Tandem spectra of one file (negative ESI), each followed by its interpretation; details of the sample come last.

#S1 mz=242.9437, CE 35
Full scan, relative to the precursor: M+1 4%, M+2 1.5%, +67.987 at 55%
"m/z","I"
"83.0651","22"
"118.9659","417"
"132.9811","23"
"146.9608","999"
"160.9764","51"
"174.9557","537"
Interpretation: Likely inorganic or metal-containing ion. Retention time: 12.3 min.

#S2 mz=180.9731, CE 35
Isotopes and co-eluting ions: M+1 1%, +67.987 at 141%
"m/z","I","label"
"50.9623","64",""
"84.9904","68","CF3O-"
"92.9196","95",""
"92.9933","229",""
"98.0392","53",""
"112.9853","999","C2F3O2-"
"136.8717","85",""
"136.9830","183","C2HF3NaO2-"
"145.9447","55",""
Interpretation: [M-H+HCOONa]- of C2HF3O2, probably Trifluoroacetic acid, O=C(O)C(F)(F)F. This ion alone may not settle the call. Retention time: 12.3 min.

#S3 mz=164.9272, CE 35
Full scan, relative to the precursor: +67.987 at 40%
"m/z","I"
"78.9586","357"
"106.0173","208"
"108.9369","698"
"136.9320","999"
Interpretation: Likely inorganic or metal-containing ion. This scan alone may not settle the call. Retention time: 12.3 min.

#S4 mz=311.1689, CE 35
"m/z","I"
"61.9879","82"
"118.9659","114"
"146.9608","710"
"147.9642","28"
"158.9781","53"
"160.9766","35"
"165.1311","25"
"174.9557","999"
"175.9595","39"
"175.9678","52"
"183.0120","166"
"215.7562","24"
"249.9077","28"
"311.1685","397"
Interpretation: Best ion formula, uncertain: C17H27O3S-. Some main peaks are unassigned, so the spectrum may be mixed. The spectrum may be mixed. Retention time: 12.3 min.

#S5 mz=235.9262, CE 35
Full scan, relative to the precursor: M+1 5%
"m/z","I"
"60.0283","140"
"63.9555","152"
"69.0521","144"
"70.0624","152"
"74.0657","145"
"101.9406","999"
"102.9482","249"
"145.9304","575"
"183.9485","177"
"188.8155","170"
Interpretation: Likely inorganic or metal-containing ion. Retention time: 12.3 min.

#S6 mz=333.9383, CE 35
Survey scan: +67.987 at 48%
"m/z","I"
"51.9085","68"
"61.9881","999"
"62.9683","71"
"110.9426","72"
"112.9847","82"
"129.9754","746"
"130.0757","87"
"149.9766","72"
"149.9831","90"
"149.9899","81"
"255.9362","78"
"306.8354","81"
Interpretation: Probably not a sample metabolite as such: salt cluster ion, C4H4NO11Na4-. Retention time: 12.3 min.

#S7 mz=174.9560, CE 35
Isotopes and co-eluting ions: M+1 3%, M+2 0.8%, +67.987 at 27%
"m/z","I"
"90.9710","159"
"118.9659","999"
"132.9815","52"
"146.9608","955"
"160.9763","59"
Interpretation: Probably not a sample metabolite as such: calcium adduct ion, CaC3H3O6-. Retention time: 12.3 min.

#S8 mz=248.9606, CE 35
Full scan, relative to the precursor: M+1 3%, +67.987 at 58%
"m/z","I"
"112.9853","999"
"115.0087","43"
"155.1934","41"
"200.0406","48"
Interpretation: Likely inorganic or metal-containing ion. Retention time: 12.3 min.

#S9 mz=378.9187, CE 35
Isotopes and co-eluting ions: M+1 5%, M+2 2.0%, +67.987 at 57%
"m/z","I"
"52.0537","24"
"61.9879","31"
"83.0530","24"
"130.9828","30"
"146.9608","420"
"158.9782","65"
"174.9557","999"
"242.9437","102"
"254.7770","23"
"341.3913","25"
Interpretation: Likely inorganic or metal-containing ion. This scan alone may not settle the call. Retention time: 12.3 min.

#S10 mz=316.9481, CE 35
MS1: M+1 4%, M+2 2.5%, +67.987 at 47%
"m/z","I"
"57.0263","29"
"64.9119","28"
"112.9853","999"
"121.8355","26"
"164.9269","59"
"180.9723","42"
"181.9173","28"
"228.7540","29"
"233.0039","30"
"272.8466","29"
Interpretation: Likely inorganic or metal-containing ion. Retention time: 12.3 min.

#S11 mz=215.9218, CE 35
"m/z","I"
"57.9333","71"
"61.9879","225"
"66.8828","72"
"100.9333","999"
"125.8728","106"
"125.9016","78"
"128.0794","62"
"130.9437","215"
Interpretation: Likely inorganic or metal-containing ion. Retention time: 12.3 min.

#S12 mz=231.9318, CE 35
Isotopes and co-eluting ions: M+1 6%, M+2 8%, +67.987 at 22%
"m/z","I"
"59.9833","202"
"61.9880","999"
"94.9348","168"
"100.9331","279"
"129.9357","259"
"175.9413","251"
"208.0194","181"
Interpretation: Likely inorganic or metal-containing ion. Retention time: 12.3 min.

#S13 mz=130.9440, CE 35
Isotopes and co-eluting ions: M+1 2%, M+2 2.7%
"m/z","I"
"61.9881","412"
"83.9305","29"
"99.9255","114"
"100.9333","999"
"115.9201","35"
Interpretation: Likely inorganic or metal-containing ion. Retention time: 12.3 min.

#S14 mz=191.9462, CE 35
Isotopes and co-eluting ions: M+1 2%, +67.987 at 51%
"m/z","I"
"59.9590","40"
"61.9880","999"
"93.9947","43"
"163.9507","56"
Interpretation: Likely inorganic or metal-containing ion. This scan alone may not settle the call. Retention time: 12.3 min.

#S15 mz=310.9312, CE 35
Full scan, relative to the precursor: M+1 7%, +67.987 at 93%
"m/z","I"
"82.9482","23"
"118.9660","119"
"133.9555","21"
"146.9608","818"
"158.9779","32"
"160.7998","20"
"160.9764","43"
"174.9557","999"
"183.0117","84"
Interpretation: Likely inorganic or metal-containing ion. Retention time: 12.3 min.

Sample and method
Organism or sample type: Vibrio cholerae
Instrument: Thermo Fusion Orbitrap
Material: bacterial cells
Method: rp neg
Strain: N16961 background
Sample: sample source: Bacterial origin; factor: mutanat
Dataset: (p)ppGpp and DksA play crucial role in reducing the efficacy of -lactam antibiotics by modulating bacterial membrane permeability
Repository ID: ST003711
